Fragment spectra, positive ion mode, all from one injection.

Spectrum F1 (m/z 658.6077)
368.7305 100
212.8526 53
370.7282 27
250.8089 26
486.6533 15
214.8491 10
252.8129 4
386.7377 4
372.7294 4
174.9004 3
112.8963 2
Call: Reads as inorganic or metal-containing ion. Estimated probability 0.80. RT = 2.0 min

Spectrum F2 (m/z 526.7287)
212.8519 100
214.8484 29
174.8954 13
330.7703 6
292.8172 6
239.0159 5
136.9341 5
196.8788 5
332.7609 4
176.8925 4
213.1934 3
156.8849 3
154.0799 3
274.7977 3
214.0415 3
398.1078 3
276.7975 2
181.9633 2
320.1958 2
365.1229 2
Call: Reads as inorganic or metal-containing ion. Estimated probability 0.80. RT = 2.5 min

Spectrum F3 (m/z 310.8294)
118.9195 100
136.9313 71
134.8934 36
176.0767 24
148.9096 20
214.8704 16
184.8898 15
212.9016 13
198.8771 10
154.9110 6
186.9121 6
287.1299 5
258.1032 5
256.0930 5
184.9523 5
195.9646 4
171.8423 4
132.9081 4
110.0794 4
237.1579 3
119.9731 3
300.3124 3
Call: Reads as inorganic or metal-containing ion. Estimated probability 0.65. RT = 2.6 min

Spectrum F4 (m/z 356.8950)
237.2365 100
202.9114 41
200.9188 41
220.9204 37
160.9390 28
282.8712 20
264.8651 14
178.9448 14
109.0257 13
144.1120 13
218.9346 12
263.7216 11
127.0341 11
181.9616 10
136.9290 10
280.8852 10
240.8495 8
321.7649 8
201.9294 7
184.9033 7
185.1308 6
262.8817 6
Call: Reads as inorganic or metal-containing ion. Estimated probability 0.65. RT = 2.8 min

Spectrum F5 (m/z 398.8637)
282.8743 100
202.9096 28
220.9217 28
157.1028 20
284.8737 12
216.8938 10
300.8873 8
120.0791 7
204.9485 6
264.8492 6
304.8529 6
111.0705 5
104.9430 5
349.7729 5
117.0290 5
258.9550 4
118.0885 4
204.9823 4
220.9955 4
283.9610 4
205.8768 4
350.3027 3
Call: Reads as inorganic or metal-containing ion. Estimated probability 0.65. RT = 2.9 min

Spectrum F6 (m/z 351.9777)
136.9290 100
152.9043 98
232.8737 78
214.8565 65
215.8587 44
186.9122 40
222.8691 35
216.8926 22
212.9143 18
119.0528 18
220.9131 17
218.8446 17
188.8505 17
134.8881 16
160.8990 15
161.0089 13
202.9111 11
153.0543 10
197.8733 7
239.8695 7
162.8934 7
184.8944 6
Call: Reads as inorganic or metal-containing ion. Estimated probability 0.65. RT = 3.2 min

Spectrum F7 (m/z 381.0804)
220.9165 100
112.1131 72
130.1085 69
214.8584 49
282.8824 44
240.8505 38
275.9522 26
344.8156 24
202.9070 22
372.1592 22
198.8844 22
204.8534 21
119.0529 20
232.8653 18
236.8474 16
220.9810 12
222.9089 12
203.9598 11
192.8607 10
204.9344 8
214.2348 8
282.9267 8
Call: Reads as inorganic or metal-containing ion. Estimated probability 0.65. RT = 2.9 min

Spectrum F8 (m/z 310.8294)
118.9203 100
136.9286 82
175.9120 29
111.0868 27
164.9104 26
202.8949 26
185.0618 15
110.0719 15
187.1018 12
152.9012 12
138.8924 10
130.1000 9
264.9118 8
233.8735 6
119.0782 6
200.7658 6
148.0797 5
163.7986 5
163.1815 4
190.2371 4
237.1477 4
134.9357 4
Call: Reads as inorganic or metal-containing ion. Estimated probability 0.65. RT = 2.6 min

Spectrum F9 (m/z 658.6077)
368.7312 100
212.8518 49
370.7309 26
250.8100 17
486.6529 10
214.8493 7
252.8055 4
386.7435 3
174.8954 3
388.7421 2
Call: Reads as inorganic or metal-containing ion. Estimated probability 0.80. RT = 1.9 min

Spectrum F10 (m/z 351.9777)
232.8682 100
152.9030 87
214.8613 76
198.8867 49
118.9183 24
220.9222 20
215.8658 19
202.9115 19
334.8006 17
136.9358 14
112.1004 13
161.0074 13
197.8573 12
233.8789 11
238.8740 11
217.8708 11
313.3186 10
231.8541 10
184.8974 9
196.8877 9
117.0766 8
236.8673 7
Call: Reads as inorganic or metal-containing ion. Estimated probability 0.65. RT = 3.1 min

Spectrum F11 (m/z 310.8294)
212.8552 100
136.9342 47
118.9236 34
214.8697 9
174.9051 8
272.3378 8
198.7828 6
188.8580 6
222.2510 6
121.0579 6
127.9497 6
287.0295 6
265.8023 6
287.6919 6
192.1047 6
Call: Reads as inorganic or metal-containing ion. Estimated probability 0.65. RT = 2.3 min

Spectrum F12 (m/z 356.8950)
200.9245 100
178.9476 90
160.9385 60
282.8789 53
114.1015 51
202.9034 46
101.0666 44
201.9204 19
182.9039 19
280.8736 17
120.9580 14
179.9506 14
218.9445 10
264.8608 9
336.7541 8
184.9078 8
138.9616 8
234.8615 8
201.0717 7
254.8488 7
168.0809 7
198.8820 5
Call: Reads as inorganic or metal-containing ion. Estimated probability 0.65. RT = 2.7 min

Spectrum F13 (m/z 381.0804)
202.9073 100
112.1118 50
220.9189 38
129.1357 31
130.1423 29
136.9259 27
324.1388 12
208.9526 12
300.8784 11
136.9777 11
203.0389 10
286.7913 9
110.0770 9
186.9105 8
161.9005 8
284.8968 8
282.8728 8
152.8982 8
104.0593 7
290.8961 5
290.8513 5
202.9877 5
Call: Reads as inorganic or metal-containing ion. Estimated probability 0.65. RT = 2.8 min

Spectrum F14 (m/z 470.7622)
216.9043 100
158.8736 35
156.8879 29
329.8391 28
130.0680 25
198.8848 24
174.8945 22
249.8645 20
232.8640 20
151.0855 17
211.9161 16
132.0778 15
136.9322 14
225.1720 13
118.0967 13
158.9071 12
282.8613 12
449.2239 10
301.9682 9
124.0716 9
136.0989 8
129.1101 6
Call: Reads as inorganic or metal-containing ion. Estimated probability 0.65. RT = 2.7 min

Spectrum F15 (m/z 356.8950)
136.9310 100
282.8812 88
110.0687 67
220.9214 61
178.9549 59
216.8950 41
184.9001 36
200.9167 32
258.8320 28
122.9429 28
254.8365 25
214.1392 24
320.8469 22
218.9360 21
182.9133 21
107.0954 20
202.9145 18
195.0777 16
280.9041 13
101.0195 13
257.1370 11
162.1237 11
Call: Reads as inorganic or metal-containing ion. Estimated probability 0.65. RT = 3.0 min

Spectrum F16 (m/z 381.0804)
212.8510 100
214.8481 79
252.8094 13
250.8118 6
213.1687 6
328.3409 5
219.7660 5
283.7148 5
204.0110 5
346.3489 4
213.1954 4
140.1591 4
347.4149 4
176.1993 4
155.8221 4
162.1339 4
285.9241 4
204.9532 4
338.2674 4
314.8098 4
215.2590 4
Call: Reads as inorganic or metal-containing ion. Estimated probability 0.65. RT = 2.0 min

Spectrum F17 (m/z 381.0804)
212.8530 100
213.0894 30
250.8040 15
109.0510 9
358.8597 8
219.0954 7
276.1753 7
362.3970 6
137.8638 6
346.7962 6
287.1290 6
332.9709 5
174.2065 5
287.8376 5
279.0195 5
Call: Reads as inorganic or metal-containing ion. This scan alone may not settle the call. Estimated probability 0.78. RT = 2.1 min

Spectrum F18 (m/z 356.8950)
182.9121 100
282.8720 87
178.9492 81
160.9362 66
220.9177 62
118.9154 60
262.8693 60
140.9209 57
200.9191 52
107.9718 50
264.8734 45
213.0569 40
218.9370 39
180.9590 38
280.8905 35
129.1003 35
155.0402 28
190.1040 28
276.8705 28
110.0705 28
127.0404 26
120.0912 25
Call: Reads as inorganic or metal-containing ion. Estimated probability 0.65. RT = 3.0 min

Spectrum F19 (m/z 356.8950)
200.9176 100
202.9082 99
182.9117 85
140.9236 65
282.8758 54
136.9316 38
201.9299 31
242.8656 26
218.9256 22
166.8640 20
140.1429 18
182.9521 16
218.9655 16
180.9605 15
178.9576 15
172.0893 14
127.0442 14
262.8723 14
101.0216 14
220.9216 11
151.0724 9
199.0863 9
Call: Reads as inorganic or metal-containing ion. Estimated probability 0.65. RT = 2.8 min

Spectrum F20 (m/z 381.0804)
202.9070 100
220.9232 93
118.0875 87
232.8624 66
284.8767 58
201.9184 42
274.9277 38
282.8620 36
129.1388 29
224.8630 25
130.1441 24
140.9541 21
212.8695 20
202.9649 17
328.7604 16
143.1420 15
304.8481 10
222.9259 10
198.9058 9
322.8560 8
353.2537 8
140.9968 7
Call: Reads as inorganic or metal-containing ion. Estimated probability 0.65. RT = 3.0 min

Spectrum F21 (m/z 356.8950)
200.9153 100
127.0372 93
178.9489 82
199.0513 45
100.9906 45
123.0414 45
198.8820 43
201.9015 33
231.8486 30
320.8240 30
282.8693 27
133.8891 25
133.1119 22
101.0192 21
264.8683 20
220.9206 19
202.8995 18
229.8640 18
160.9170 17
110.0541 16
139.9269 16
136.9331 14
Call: Reads as inorganic or metal-containing ion. Estimated probability 0.65. RT = 3.1 min

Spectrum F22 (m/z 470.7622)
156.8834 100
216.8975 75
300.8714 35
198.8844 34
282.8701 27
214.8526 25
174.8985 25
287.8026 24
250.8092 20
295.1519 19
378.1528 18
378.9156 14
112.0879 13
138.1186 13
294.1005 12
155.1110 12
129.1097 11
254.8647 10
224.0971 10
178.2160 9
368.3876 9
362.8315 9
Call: Reads as inorganic or metal-containing ion. Estimated probability 0.65. RT = 2.6 min

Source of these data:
Source given for the study: Homo sapiens
Mass spectrometer: 6530 QTOF
Study: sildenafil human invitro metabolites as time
Tags: sildenafil, metabolism
